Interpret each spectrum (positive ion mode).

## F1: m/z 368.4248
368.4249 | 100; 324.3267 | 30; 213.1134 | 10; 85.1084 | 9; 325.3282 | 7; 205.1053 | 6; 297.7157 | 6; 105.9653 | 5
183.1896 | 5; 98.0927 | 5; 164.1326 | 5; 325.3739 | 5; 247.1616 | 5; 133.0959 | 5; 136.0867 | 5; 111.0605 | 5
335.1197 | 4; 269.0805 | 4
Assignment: Best ion formula, uncertain: C25H54N+. RT = 13.2 min

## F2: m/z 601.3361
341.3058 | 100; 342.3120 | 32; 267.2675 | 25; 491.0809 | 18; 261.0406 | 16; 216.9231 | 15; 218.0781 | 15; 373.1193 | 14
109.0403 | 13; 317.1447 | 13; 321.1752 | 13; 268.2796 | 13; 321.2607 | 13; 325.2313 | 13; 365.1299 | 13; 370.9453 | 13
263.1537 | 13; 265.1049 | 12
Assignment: Ion formula C27H54O12P+; adduct and structure open. This scan alone may not settle the call. RT = 7.3 min

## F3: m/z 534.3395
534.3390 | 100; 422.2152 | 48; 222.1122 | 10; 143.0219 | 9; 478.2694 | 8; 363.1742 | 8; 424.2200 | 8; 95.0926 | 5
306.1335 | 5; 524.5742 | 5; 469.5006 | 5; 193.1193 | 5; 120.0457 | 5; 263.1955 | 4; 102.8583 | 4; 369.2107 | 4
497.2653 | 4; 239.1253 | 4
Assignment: Best ion formula, uncertain: C28H49NNaO7+. Confidence 0.62. RT = 8.6 min.
Assigned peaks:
- m/z 143.0219 C5H5NO4+•
- m/z 193.1193 C10H18NaO2+
- m/z 222.1122 C12H16NO3+
- m/z 239.1253 C11H20NaO4+
- m/z 422.2152 C20H33NNaO7+ (loss of C8H16)
- m/z 534.3390 C28H49NNaO7+ precursor

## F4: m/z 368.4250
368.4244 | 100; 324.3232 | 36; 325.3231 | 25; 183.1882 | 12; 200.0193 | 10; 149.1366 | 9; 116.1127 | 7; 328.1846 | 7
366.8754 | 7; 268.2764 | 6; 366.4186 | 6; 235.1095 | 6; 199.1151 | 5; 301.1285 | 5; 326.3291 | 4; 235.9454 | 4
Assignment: Best ion formula, uncertain: C25H54N+. This scan alone may not settle the call. RT = 10.6 min

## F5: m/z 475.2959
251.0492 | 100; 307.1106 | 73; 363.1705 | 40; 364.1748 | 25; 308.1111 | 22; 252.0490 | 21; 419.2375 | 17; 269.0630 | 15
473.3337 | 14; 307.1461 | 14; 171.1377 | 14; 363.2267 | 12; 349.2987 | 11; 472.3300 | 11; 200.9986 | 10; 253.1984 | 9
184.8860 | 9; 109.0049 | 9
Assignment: Ion C28H44O4P+, likely [M+H]+ of C28H43O4P; structure open. RT = 8.7 min

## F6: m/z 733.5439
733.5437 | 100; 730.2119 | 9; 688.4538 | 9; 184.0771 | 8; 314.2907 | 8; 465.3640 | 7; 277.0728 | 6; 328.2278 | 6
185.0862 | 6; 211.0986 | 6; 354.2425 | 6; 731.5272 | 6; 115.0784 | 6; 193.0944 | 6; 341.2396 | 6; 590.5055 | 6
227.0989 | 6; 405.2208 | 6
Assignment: Best ion formula, uncertain: C39H78N2O8P+. This scan alone may not settle the call. RT = 10.1 min

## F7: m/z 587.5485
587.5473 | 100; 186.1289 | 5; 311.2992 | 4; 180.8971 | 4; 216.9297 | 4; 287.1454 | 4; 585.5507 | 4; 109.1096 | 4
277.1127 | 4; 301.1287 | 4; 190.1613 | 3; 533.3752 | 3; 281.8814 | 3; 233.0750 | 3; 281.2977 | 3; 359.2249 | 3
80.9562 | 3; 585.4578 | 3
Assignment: Best ion formula, uncertain: C36H72N2NaO2+. Another ion of the same compound would help confirm this. RT = 10.9 min

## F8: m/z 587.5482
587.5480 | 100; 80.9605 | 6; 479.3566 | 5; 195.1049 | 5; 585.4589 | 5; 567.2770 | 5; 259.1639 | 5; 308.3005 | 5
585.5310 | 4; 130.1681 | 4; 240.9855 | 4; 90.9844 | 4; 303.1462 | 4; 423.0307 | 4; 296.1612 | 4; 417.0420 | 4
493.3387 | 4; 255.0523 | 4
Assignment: Best ion formula, uncertain: C36H72N2NaO2+. Another ion of the same compound would help confirm this. RT = 10.9 min

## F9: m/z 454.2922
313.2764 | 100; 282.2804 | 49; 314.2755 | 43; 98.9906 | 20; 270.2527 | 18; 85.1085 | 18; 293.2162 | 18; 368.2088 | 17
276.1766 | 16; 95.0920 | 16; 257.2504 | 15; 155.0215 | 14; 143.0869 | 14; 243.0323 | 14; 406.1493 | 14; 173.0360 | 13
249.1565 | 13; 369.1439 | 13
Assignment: Ion formula C21H45NO7P+; adduct and structure open. This scan alone may not settle the call. RT = 6.8 min

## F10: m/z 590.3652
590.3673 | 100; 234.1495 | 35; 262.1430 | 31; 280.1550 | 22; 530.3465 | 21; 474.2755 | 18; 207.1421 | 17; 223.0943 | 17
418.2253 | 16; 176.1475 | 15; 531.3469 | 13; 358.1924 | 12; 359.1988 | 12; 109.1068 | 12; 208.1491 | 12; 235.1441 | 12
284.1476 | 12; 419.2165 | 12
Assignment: Precursor loses C2H4O2 to 530.3465. Formula: undetermined. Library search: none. RT = 8.8 min

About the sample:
Sample origin: Mus musculus
Acquired on: maXis
This injection: sex: female; method: extraction ethanol-water (9:1); C18 positive ESI; extract: ethanol-water (9:1); genotype: specific pathogen free; health: healthy
Title: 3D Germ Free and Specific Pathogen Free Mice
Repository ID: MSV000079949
